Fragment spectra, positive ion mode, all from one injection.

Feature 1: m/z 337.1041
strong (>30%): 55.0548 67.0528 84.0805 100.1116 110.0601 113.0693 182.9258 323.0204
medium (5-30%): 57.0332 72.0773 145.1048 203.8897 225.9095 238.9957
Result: Small ions: 110.0601 C6H8NO+, 100.1116 C6H14N+, 84.0805 C5H10N+, 57.0332 C3H5O+, 55.0548 C4H7+. Often a marker: 84.0805 (lysine or pipecolate immonium); isomers are possible. Formula: undetermined. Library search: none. RT 107 s.

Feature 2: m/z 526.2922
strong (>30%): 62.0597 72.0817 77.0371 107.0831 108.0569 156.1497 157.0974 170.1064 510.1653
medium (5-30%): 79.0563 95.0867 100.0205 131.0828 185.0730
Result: Best ion formula, uncertain: C30H36N7O2+. RT 108 s.

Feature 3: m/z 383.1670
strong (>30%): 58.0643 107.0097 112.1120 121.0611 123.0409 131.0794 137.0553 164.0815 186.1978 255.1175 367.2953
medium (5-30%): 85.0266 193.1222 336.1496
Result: Best ion formula, uncertain: C17H28NaO8+. Another ion of the same compound would help confirm this. RT 108 s.

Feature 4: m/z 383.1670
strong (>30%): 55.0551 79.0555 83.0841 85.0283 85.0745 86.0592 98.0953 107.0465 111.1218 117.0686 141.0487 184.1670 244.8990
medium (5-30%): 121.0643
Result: Best ion formula, uncertain: C17H28NaO8+. Another ion of the same compound would help confirm this. Some main peaks are unassigned, so the spectrum may be mixed. RT 108 s.

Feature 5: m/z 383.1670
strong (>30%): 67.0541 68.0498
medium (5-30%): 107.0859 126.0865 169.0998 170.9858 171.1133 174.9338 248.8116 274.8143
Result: Best ion formula, uncertain: C17H28NaO8+. Another ion of the same compound would help confirm this. Some main peaks are unassigned, so the spectrum may be mixed. RT 108 s.

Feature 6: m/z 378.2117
strong (>30%): 53.0394 [C4H5+] 55.0175 [C3H3O+] 55.0530 57.0334 [C3H5O+] 59.0487 [C3H7O+] 71.0484 [C4H7O+] 73.0639 [C4H9O+] 83.0485 [C5H7O+] 85.0641 [C5H9O+] 97.0659 167.1044 232.8463 255.2107
medium (5-30%): 99.0426
Result: Best ion formula, uncertain: C17H32NO8+. (p = 0.72). RT 110 s.
Chance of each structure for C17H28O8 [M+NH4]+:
  C(OCC(COCC1CO1)(COCC1CO1)COCC1CO1)C1CO1 (0.16)
  other (0.84)

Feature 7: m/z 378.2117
strong (>30%): 53.0392 [C4H5+] 55.0179 [C3H3O+] 57.0330 [C3H5O+] 71.0505 73.0283 [C3H5O2+] 83.0470 84.0795 85.0643 [C5H9O+] 118.9390 139.0756 [C8H11O2+] 161.0940 227.8151 270.8825
medium (5-30%): 79.0535 [C6H7+]
Result: Best ion formula, uncertain: C17H32NO8+. A better scan would help confirm this. (p = 0.70). RT 110 s.
Chance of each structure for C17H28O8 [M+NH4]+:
  C(OCC(COCC1CO1)(COCC1CO1)COCC1CO1)C1CO1 (0.10)
  other (0.90)

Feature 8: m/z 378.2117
strong (>30%): 53.0390 [C4H5+] 55.0532 [C4H7+] 56.0578 57.0326 [C3H5O+] 72.0804 95.0842 97.0649 [C6H9O+] 98.0686 151.1102 181.1007 [C14H13+] 291.9594
medium (5-30%): 121.0257 143.0019 162.0637
Result: Best ion formula, uncertain: C17H32NO8+. (p = 0.64). RT 111 s.

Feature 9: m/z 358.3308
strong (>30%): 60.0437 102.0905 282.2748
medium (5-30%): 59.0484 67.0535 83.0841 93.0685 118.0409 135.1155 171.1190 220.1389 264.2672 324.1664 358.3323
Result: Best ion formula, uncertain: C21H44NO3+. RT 111 s.

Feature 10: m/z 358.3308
strong (>30%): 60.0442 [C2H6NO+]
medium (5-30%): 56.0492 [C3H6N+] 57.0505 61.0473 67.0544 [C5H7+] 73.0276 [C3H5O2+] 79.0540 [C6H7+] 81.0686 84.9576 93.0701 [C7H9+] 97.0653 [C6H9O+] 131.0821 141.9204 208.9199
Result: Best ion formula, uncertain: C21H44NO3+. (p = 0.88). RT 111 s.

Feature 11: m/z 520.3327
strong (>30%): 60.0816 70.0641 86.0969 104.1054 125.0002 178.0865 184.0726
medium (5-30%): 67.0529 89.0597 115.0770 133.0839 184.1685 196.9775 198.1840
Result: Small ions: 89.0597 C4H9O2+, 86.0969 C5H12N+, 60.0816 C3H10N+. Often a marker: 89.0597 (polyethylene glycol unit); isomers are possible. Formula: undetermined. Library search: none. RT 112 s.

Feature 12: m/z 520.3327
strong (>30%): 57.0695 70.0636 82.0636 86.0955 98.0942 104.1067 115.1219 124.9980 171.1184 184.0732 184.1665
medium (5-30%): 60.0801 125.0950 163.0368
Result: Small ions: 104.1067 C5H14NO+, 86.0955 C5H12N+, 60.0801 C3H10N+, 57.0695 C4H9+. Often a marker: 104.1067 (choline); isomers are possible. Formula: undetermined. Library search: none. RT 113 s.

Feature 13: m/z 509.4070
strong (>30%): 184.0734 [C5H15NO4P+]
medium (5-30%): 71.0849 [C5H11+] 89.0595 104.1058 133.0848 140.0764 144.0791 167.9227 185.0737 186.0769 283.1731 509.4049 [C26H58N2O5P+ (precursor)]
weak (<5%): 86.0959 [C5H12N+] 492.3263
Result: Best ion formula, uncertain: C26H58N2O5P+. Another ion of the same compound would help confirm this. (p = 0.58). RT 113 s.

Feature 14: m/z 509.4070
strong (>30%): 184.0724 [C5H15NO4P+]
medium (5-30%): 57.0694 [C4H9+] 71.0726 71.0858 [C5H11+] 86.0953 89.0601 98.0958 [C6H12N+] 102.0672 104.1069 [C5H14NO+] 117.0884 125.0008 185.0773
weak (<5%): 166.0643 189.8402
Result: Best ion formula, uncertain: C26H58N2O5P+. Another ion of the same compound would help confirm this. (p = 0.58). RT 113 s.

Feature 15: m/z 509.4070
strong (>30%): 57.0704 [C4H9+] 86.0963 [C5H12N+] 124.9995 [C2H6O4P+] 184.0719
medium (5-30%): 58.0649 [C3H8N+] 60.0812 [C3H10N+] 71.0721 71.0842 74.0592 [C3H8NO+] 89.0600 98.9838 [H4O4P+] 104.1063 [C5H14NO+] 166.0596 191.1178 [C11H15N2O+]
Result: Best ion formula, uncertain: C26H58N2O5P+. Another ion of the same compound would help confirm this. (p = 0.60). RT 113 s.

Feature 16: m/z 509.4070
strong (>30%): 184.0724 [C5H15NO4P+]
medium (5-30%): 80.0552 86.0961 [C5H12N+] 89.0591 104.1065 [C5H14NO+] 185.0751
weak (<5%): 69.0690 71.0713 71.0851 72.0803 85.1003 156.1404 428.7963 437.4498
Result: Best ion formula, uncertain: C26H58N2O5P+. Another ion of the same compound would help confirm this. (p = 0.58). RT 114 s.

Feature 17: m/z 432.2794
strong (>30%): 89.0592 [C4H9O2+] 119.0850 [C9H11+] 133.0856 [C6H13O3+]
medium (5-30%): 72.0784 90.0629 161.0637 249.1930 326.2499 334.2195 345.1519 375.8241 388.8014 393.1263 415.2479
Result: Best ion formula, uncertain: C18H42NO10+. A better scan would help confirm this. (p = 0.79). RT 114 s.

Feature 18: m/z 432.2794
strong (>30%): 89.0591 [C4H9O2+]
medium (5-30%): 59.0493 [C3H7O+] 66.0066 95.0145 119.0850 [C9H11+] 133.0847 136.0829 165.0546 [C9H9O3+] 209.0427 251.1202 251.8863 341.7574 352.7787 370.7931
Result: Best ion formula, uncertain: C18H42NO10+. (p = 0.81). RT 114 s.

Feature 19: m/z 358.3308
strong (>30%): 60.0446 [C2H6NO+]
medium (5-30%): 56.0500 [C3H6N+] 72.0808 [C4H10N+] 79.0531 86.1053 102.0910 [C5H12NO+] 103.0969 109.0637 197.1156 276.6916 282.2784 [C18H36NO+ loss of C3H8O2] 300.2863 322.3073 358.3295 [C21H44NO3+ (precursor)]
Result: Best ion formula, uncertain: C21H44NO3+. (p = 0.84). RT 114 s.

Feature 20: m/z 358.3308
strong (>30%): 53.0393 [C4H5+] 55.0530 57.0690 [C4H9+] 60.0447 [C2H6NO+] 67.0552 [C5H7+] 68.0496 [C4H6N+] 115.0522
medium (5-30%): 55.0177 [C3H3O+] 58.0285 [C2H4NO+] 97.0605 132.0795 198.8764 284.8530
weak (<5%): 60.0689
Result: Best ion formula, uncertain: C21H44NO3+. (p = 0.86). RT 115 s.
Chance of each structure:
  3-hydroxypropyl (E)-octadec-9-enoate, CCCCCCCCC=CCCCCCCCC(=O)OCCCO as [M+NH4]+ (0.05)
  2-amino-3-octadecoxypropanoic acid, CCCCCCCCCCCCCCCCCCOCC(N)C(=O)O as [M+H]+ (0.05)
  other (0.90)

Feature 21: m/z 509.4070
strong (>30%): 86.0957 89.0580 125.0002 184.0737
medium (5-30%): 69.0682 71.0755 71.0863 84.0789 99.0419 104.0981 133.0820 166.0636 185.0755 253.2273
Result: Small ions: 86.0957 C5H12N+, 71.0863 C5H11+. Formula: undetermined. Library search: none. RT 115 s.

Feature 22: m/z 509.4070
strong (>30%): 57.0695 [C4H9+] 86.0958 [C5H12N+] 125.0000 [C2H6O4P+] 184.0729 [C5H15NO4P+]
medium (5-30%): 60.0804 [C3H10N+] 85.1003 [C6H13+] 87.0986 91.0625 98.9835 [H4O4P+] 110.0847 129.1372 131.0860 [C10H11+] 150.1040 270.9058
Result: Best ion formula, uncertain: C26H58N2O5P+. Another ion of the same compound would help confirm this. (p = 0.58). RT 115 s.

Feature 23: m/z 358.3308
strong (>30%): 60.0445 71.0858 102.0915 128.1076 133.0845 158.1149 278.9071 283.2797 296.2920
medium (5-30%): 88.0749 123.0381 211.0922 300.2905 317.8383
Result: Best ion formula, uncertain: C21H44NO3+. RT 116 s.

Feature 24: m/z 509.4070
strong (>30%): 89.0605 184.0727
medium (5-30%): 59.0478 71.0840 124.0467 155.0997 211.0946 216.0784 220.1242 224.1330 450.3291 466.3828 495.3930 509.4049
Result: Small ions: 89.0605 C4H9O2+. Often a marker: 89.0605 (polyethylene glycol unit); isomers are possible. Formula: undetermined. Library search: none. RT 116 s.

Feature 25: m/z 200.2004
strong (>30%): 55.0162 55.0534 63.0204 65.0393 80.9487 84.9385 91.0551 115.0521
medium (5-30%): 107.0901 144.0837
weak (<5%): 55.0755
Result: The ion is C12H26NO+. A better scan would help confirm this. Some main peaks are unassigned, so the spectrum may be mixed. RT 117 s.

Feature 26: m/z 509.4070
strong (>30%): 133.0846 184.0728 [C5H15NO4P+]
medium (5-30%): 85.1004 [C6H13+] 87.0442 [C4H7O2+] 98.9825 117.0920 139.0341 167.0666 169.1951 [C12H25+] 177.1102 185.0739 327.1993 395.8703 509.4038 [C26H58N2O5P+ (precursor)]
Result: Best ion formula, uncertain: C26H58N2O5P+. Another ion of the same compound would help confirm this. (p = 0.68). RT 117 s.

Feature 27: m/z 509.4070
strong (>30%): 86.0966 [C5H12N+] 89.0593 184.0724 [C5H15NO4P+]
medium (5-30%): 57.0689 [C4H9+] 60.0818 98.0307 102.9424 125.0002 [C2H6O4P+] 133.0849 143.0453 155.0629 185.0747 216.0761 447.2161
Result: Best ion formula, uncertain: C26H58N2O5P+. Another ion of the same compound would help confirm this. (p = 0.61). RT 117 s.

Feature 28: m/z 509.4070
strong (>30%): 57.0324 60.0816 [C3H10N+] 71.0730 86.0969 [C5H12N+] 87.0995 104.1048 125.0005 [C2H6O4P+] 168.0317 178.9662
medium (5-30%): 57.0690 [C4H9+] 71.0840 72.0701 81.0713 279.7986
Result: Best ion formula, uncertain: C26H58N2O5P+. Another ion of the same compound would help confirm this. (p = 0.72). RT 117 s.

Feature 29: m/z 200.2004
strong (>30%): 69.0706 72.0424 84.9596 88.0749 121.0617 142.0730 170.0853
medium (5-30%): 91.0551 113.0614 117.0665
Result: Likely formula C12H25NO ([M+H]+, ion C12H26NO+). Some main peaks are unassigned, so the spectrum may be mixed. RT 118 s.

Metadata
Species: Tunicata
Mass spectrometer: 6545 Q-TOF LC/MS
Preparation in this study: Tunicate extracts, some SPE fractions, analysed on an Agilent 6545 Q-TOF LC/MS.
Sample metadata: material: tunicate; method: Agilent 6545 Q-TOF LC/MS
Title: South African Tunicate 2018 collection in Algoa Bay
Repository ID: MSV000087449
